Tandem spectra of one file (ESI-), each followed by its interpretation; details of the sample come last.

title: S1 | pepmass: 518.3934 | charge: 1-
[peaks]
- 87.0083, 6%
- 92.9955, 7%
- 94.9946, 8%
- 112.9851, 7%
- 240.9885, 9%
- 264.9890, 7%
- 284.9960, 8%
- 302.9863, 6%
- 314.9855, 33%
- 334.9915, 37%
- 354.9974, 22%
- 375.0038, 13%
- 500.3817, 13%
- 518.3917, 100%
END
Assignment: Composition C32H53O5-; not identified further. What was isolated is the M+1 isotope of that ion. Observed at 638 s. Energy setting: 35.

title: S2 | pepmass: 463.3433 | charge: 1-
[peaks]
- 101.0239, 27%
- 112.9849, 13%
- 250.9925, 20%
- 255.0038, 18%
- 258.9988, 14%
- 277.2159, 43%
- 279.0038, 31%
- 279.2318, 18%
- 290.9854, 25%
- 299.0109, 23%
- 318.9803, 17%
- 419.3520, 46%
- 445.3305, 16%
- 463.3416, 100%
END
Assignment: Likely formula C28H48O5 ([M-H]-, ion C28H47O5-). The spectrum may be mixed. Observed at 642 s. Energy setting: 35.

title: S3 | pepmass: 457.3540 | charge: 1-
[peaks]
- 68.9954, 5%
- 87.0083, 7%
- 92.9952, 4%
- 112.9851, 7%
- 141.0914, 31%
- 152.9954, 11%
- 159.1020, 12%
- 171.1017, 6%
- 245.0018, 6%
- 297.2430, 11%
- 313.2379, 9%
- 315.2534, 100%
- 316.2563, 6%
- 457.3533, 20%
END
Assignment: Ion formula probably C26H49O6-. Observed at 639 s. Energy setting: 35.

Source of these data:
Organism or sample type: Homo sapiens
Acquired on: Thermo Orbitrap Fusion Lumos Tribrid
Study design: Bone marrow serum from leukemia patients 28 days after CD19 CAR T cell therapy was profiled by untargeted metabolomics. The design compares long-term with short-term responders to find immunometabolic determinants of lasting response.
Sample metadata: clinical group: leukemia, long-term responder to CD19 CAR T therapy; material: bone marrow serum; method: reversed-phase negative; time: day 28 after CAR T infusion; treatment: CD19 CAR T cell therapy
Data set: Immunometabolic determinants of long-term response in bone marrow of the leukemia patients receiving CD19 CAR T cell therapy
